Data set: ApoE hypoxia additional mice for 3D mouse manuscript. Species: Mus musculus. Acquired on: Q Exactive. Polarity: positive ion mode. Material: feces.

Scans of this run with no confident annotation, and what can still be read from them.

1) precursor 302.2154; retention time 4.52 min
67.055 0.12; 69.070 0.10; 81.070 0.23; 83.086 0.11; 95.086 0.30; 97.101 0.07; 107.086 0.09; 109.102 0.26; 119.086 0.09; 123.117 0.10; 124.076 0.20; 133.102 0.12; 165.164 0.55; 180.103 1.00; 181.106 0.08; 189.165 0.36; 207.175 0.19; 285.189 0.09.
Ion formula probably C16H32NO2S+. The call may need more than this one scan. Estimated probability 0.53.
Peak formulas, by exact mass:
67.055 C5H7+
69.070 C5H9+
81.070 C6H9+
83.086 C6H11+
95.086 C7H11+
97.101 C7H13+
107.086 C8H11+
109.102 C8H13+
119.086 C9H11+
123.117 C9H15+
124.076 C7H10NO+
133.102 C10H13+
165.164 C12H21+
189.165 C14H21+
207.175 C14H23O+ (loss of C2H9NOS)
285.189 C16H29O2S+ (loss of NH3)
Ranked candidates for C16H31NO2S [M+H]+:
2-dodecyl-1,3-thiazolidine-4-carboxylic acid, CCCCCCCCCCCCC1NC(C(=O)O)CS1 0.20
something else 0.80

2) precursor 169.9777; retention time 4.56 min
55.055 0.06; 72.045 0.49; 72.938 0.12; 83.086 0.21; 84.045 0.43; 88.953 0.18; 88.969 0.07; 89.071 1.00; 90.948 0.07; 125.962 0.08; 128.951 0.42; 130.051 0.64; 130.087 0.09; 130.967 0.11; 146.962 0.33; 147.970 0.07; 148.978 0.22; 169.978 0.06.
Reads as inorganic or metal-containing ion. Estimated probability 0.80.

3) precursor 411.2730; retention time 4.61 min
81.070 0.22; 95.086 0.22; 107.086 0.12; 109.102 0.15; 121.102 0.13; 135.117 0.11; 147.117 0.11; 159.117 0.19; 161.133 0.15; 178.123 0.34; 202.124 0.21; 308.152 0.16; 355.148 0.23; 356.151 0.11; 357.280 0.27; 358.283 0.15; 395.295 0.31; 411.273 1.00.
Small ions: 161.133 C12H17+, 159.117 C12H15+, 147.117 C11H15+, 135.117 C10H15+, 121.102 C9H13+, 109.102 C8H13+, 107.086 C8H11+, 95.086 C7H11+, 81.070 C6H9+. Formula: undetermined. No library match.

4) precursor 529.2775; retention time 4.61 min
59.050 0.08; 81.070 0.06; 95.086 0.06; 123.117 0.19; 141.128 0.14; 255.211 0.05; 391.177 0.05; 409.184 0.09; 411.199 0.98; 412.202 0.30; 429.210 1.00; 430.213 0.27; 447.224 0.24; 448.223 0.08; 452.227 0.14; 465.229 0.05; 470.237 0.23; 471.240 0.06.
Small ions: 141.128 C9H17O+, 123.117 C9H15+, 95.086 C7H11+, 81.070 C6H9+, 59.050 C3H7O+. Formula: undetermined. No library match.

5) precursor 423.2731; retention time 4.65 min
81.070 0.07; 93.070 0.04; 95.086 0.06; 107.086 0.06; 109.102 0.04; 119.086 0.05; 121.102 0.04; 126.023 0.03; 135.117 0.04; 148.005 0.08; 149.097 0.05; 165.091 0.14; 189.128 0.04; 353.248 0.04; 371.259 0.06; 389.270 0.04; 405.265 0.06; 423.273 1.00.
Small ions: 149.097 C10H13O+, 135.117 C10H15+, 121.102 C9H13+, 119.086 C9H11+, 109.102 C8H13+, 107.086 C8H11+, 95.086 C7H11+, 93.070 C7H9+, 81.070 C6H9+. Formula: undetermined. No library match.

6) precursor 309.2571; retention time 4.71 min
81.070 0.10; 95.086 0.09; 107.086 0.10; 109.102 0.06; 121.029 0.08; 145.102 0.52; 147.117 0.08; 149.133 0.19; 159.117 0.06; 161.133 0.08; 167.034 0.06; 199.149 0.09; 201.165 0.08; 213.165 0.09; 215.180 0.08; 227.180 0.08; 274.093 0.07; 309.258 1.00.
Ion formula probably C23H33+. Estimated probability 0.78.
Peak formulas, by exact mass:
81.070 C6H9+
95.086 C7H11+
107.086 C8H11+
109.102 C8H13+
145.102 C11H13+
147.117 C11H15+
149.133 C11H17+
159.117 C12H15+
161.133 C12H17+
199.149 C15H19+
201.165 C15H21+
213.165 C16H21+ (loss of C7H12)
215.180 C16H23+ (loss of C7H10)
227.180 C17H23+ (loss of C6H10)
309.258 C23H33+ precursor

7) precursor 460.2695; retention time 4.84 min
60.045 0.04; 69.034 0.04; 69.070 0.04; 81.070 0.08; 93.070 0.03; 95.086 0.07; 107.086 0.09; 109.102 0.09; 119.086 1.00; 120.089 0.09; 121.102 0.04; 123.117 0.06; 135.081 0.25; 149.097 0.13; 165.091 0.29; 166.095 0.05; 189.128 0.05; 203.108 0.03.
Formula candidates: C26H38NO6+ 0.73. Assuming C26H38NO6+: main product ions: 189.128 C13H17O+, 165.091 C10H13O2+, 149.097 C10H13O+, 135.081 C9H11O+, 123.117 C9H15+, 119.086 C9H11+, 109.102 C8H13+, 107.086 C8H11+, 95.086 C7H11+, 81.070 C6H9+, 69.034 C4H5O+, 60.045 C2H6NO+. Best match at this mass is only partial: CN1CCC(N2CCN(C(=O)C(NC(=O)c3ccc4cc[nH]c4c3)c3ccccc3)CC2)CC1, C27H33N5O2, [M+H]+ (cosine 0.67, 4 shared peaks).

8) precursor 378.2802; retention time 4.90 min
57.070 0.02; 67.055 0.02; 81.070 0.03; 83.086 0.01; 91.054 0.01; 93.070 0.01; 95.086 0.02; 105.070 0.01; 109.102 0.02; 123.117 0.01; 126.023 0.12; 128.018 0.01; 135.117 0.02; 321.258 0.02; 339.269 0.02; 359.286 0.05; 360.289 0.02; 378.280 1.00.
Small ions: 135.117 C10H15+, 123.117 C9H15+, 109.102 C8H13+, 105.070 C8H9+, 95.086 C7H11+, 93.070 C7H9+, 91.054 C7H7+, 83.086 C6H11+, 81.070 C6H9+, 67.055 C5H7+, 57.070 C4H9+. Formula: undetermined. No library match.

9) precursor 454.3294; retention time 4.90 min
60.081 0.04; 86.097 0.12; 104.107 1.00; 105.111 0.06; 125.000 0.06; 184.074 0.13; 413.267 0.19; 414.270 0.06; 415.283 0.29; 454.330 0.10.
Likely the lipid LPC O-14:0 (C22H48NO6P, [M+H]+). Estimated probability 0.82.
Peak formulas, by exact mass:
86.097 C5H12N+
104.107 C5H14NO+
125.000 C2H6O4P+
184.074 C5H15NO4P+
454.330 C22H49NO6P+ precursor

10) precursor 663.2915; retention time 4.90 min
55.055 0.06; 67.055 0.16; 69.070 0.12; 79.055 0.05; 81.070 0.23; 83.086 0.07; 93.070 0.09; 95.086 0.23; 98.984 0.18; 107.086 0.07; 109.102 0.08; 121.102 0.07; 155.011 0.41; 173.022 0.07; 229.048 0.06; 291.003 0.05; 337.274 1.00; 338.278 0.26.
Small ions: 121.102 C9H13+, 109.102 C8H13+, 107.086 C8H11+, 95.086 C7H11+, 93.070 C7H9+, 83.086 C6H11+, 81.070 C6H9+, 79.055 C6H7+, 69.070 C5H9+, 67.055 C5H7+, 55.055 C4H7+. Formula: undetermined. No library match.

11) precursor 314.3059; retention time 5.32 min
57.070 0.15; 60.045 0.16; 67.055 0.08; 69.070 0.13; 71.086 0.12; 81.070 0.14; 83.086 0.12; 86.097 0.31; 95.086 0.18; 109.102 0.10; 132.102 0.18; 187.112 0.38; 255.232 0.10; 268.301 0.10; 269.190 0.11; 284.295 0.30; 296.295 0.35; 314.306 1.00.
Ion formula probably C19H40NO2+. Estimated probability 0.84.
Peak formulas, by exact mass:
57.070 C4H9+
60.045 C2H6NO+
67.055 C5H7+
69.070 C5H9+
71.086 C5H11+
81.070 C6H9+
83.086 C6H11+
86.097 C5H12N+
95.086 C7H11+
109.102 C8H13+
132.102 C6H14NO2+
255.232 C16H31O2+ (loss of C3H9N)
268.301 C18H38N+ (loss of CH2O2)
284.295 C18H38NO+ (loss of CH2O)
296.295 C19H38NO+ (loss of H2O)
314.306 C19H40NO2+ precursor

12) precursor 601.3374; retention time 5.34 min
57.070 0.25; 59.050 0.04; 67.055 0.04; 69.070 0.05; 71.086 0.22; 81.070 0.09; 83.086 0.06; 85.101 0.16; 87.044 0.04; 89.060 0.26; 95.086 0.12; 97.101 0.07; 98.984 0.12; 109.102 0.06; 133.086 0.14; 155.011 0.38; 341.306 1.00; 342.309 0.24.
Likely the lipid LPI 18:0 (C27H53O12P, [M+H]+). Estimated probability 0.72.
Peak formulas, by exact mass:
57.070 C4H9+
67.055 C5H7+
69.070 C5H9+
71.086 C5H11+
81.070 C6H9+
83.086 C6H11+
85.101 C6H13+
87.044 C4H7O2+
89.060 C4H9O2+
95.086 C7H11+
97.101 C7H13+
98.984 H4O4P+
109.102 C8H13+
133.086 C6H13O3+
155.011 C3H8O5P+
341.306 C21H41O3+

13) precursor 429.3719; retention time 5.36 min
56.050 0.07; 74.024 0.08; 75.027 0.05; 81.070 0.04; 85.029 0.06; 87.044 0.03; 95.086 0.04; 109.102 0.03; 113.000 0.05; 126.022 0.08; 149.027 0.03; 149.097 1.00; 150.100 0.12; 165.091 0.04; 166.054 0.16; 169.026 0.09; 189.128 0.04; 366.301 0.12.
Ion formula probably C29H49O2+. This scan alone may not settle the call. Estimated probability 0.56.
Peak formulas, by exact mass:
81.070 C6H9+
85.029 C4H5O2+
149.097 C10H13O+

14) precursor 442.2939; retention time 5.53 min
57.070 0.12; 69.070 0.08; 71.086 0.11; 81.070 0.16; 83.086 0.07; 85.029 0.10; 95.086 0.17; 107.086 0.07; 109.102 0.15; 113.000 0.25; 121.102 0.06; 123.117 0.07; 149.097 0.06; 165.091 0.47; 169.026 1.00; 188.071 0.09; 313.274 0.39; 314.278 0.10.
[M+NH4]+ of C20H41O7P; a weak lead is CCCCCCCCCCCCCCCC(=O)OCC(O)COP(=O)(O)OC or something close to it. Estimated probability 0.69.
Peak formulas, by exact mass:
57.070 C4H9+
69.070 C5H9+
71.086 C5H11+
81.070 C6H9+
83.086 C6H11+
85.029 C4H5O2+
95.086 C7H11+
107.086 C8H11+
109.102 C8H13+
113.000 CH6O4P+
121.102 C9H13+
123.117 C9H15+
149.097 C10H13O+
165.091 C10H13O2+
169.026 C4H10O5P+
313.274 C19H37O3+
Ranked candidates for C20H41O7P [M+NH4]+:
CCCCCCCCCCCCCCCC(=O)OCC(O)COP(=O)(O)OC 0.69
something else 0.31

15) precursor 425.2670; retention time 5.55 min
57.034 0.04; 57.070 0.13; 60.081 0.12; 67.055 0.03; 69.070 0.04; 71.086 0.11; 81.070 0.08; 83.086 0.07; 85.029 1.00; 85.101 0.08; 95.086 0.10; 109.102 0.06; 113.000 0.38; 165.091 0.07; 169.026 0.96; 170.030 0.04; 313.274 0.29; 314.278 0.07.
Ion formula probably C20H42O7P+. Estimated probability 0.67.
Peak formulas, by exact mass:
57.034 C3H5O+
57.070 C4H9+
69.070 C5H9+
71.086 C5H11+
81.070 C6H9+
83.086 C6H11+
85.029 C4H5O2+
85.101 C6H13+
95.086 C7H11+
109.102 C8H13+
113.000 CH6O4P+
165.091 C10H13O2+
169.026 C4H10O5P+
313.274 C19H37O3+
Ranked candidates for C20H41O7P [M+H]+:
CCCCCCCCCCCCCCCC(=O)OCC(O)COP(=O)(O)OC 0.47
something else 0.53

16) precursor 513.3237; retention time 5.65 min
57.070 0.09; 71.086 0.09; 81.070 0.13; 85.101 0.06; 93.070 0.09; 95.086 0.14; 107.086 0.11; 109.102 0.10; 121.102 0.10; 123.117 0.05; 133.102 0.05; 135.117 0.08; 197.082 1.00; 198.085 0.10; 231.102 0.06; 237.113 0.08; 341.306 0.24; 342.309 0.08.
Ion formula probably C31H45O6+. This ion alone may not settle the call. Estimated probability 0.57.
Peak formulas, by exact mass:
57.070 C4H9+
71.086 C5H11+
81.070 C6H9+
85.101 C6H13+
93.070 C7H9+
95.086 C7H11+
107.086 C8H11+
109.102 C8H13+
121.102 C9H13+
123.117 C9H15+
133.102 C10H13+
135.117 C10H15+
197.082 C10H13O4+
231.102 C14H15O3+
237.113 C13H17O4+

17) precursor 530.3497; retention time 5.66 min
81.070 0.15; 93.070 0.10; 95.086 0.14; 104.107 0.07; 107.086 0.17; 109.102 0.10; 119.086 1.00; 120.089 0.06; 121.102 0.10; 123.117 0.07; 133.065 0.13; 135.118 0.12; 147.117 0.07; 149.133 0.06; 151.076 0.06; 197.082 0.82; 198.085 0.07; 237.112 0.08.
Ion formula probably C31H48NO6+. Estimated probability 0.70.
Peak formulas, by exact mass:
81.070 C6H9+
93.070 C7H9+
95.086 C7H11+
107.086 C8H11+
109.102 C8H13+
119.086 C9H11+
121.102 C9H13+
123.117 C9H15+
133.065 C9H9O+
135.118 C10H15+
147.117 C11H15+
149.133 C11H17+
151.076 C9H11O2+
197.082 C10H13O4+
237.112 C13H17O4+

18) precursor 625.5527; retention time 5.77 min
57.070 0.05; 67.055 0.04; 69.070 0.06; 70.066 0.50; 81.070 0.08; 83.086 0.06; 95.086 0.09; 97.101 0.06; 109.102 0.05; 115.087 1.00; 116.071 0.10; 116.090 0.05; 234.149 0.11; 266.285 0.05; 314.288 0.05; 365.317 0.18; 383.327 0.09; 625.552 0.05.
C37H73N2O5+; most likely C37H72N2O5 as [M+H]+. No structure assigned. Class: Carboxylic acids and derivatives. Estimated probability 0.96.
Peak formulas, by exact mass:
57.070 C4H9+
67.055 C5H7+
69.070 C5H9+
70.066 C4H8N+
81.070 C6H9+
83.086 C6H11+
95.086 C7H11+
97.101 C7H13+
109.102 C8H13+
115.087 C5H11N2O+
116.071 C5H10NO2+
234.149 C14H20NO2+
266.285 C18H36N+
365.317 C22H41N2O2+
383.327 C22H43N2O3+
625.552 C37H73N2O5+ precursor
Ranked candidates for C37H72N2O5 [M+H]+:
Ornithine-containing lipid, CC(C)CCCCCCCCCCCC(=O)OC(CCCCCCCCCCCC(C)C)CC(=O)NC(CCCN)C(=O)O 0.15
CCCCCCCCCCCCCCC(CC(=O)NC(CCCN)C(=O)O)OC(=O)CCCCCCCCCCCC(C)C (in silico) 0.06
CCCCCCCCCCCCCCC(=O)OC(CCCCCCCCCCCCCC)CC(=O)NC(CCCN)C(=O)O (in silico) 0.03
something else 0.76

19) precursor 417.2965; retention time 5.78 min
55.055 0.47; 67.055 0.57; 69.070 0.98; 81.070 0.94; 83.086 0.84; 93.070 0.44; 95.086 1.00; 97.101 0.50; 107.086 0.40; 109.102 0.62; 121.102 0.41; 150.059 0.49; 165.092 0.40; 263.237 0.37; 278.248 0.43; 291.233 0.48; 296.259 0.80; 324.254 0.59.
Formula candidates: C21H41N2O6+ 0.68. If right, neutral C21H40N2O6, [M+H]+. Assuming C21H41N2O6+: assigned ions: 324.254 C19H34NO3+, 296.259 C18H34NO2+, 291.233 C19H31O2+, 278.248 C18H32NO+, 263.237 C18H31O+, 165.092 C10H13O2+, 121.102 C9H13+, 109.102 C8H13+, 107.086 C8H11+, 97.101 C7H13+, 95.086 C7H11+, 93.070 C7H9+, 83.086 C6H11+, 81.070 C6H9+, 69.070 C5H9+, 67.055 C5H7+, 55.055 C4H7+. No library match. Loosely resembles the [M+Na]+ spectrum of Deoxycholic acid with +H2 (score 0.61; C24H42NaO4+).

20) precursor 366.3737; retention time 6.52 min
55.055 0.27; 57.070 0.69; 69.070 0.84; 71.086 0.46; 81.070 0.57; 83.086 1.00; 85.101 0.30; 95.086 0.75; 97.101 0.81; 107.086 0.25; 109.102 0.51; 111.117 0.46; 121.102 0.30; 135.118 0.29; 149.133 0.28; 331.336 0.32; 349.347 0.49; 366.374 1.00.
C24H48NO+; most likely C24H47NO as [M+H]+. No structure assigned. Estimated probability 0.95.
Peak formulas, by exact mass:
55.055 C4H7+
57.070 C4H9+
69.070 C5H9+
71.086 C5H11+
81.070 C6H9+
83.086 C6H11+
85.101 C6H13+
95.086 C7H11+
97.101 C7H13+
107.086 C8H11+
109.102 C8H13+
111.117 C8H15+
121.102 C9H13+
135.118 C10H15+
149.133 C11H17+
331.336 C24H43+ (loss of H2O + NH3)
349.347 C24H45O+ (loss of NH3)
366.374 C24H48NO+ precursor

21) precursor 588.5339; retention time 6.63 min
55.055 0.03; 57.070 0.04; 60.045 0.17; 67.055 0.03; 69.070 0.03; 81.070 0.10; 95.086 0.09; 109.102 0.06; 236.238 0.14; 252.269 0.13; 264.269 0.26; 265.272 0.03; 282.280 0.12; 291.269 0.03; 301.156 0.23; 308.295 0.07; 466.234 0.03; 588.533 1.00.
Tentatively the lipid Cer 36:1;O2 (C36H71NO3, [M+Na]+). This ion alone may not settle the call. Estimated probability 0.54.
Peak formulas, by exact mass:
55.055 C4H7+
57.070 C4H9+
60.045 C2H6NO+
67.055 C5H7+
69.070 C5H9+
81.070 C6H9+
95.086 C7H11+
109.102 C8H13+
236.238 C16H30N+
252.269 C17H34N+
264.269 C18H34N+
282.280 C18H36NO+
291.269 C20H35O+
308.295 C20H38NO+
588.533 C36H71NNaO3+ precursor

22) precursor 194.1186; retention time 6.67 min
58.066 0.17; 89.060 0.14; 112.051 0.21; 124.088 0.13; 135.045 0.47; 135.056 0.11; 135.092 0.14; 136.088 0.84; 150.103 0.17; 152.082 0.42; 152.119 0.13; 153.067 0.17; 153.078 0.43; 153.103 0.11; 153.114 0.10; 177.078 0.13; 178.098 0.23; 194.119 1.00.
Precursor loses C3H9N to 135.045. Small ions: 153.114 C7H13N4+, 153.103 C8H13N2O+, 153.078 C6H9N4O+, 152.119 C8H14N3+, 152.082 C7H10N3O+, 150.103 C8H12N3+, 135.092 C8H11N2+, 124.088 C6H10N3+, 89.060 C4H9O2+, 58.066 C3H8N+. Formula: undetermined. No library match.

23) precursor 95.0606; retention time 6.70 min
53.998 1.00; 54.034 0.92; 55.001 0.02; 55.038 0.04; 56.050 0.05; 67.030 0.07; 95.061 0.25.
Composition C5H7N2+; not identified further.

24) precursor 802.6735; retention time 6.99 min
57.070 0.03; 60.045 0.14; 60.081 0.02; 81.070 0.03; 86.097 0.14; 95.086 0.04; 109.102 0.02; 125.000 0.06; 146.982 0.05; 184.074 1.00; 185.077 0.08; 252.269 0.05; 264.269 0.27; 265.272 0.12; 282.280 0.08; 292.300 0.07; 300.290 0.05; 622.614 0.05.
Small ions: 86.097 C5H12N+, 60.045 C2H6NO+. Formula: undetermined. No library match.

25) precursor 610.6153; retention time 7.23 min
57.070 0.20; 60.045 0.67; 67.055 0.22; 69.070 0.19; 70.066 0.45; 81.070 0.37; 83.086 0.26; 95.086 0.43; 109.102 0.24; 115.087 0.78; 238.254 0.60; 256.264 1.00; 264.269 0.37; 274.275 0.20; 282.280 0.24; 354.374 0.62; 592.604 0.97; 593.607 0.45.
Tentatively the lipid Cer 39:0;O2 (C39H79NO3, [M+H]+). Estimated probability 0.58.
Peak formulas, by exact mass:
57.070 C4H9+
60.045 C2H6NO+
67.055 C5H7+
69.070 C5H9+
70.066 C4H8N+
81.070 C6H9+
83.086 C6H11+
95.086 C7H11+
109.102 C8H13+
238.254 C16H32N+
256.264 C16H34NO+
264.269 C18H34N+
274.275 C16H36NO2+
282.280 C18H36NO+
354.374 C23H48NO+
592.604 C39H78NO2+ (loss of H2O)
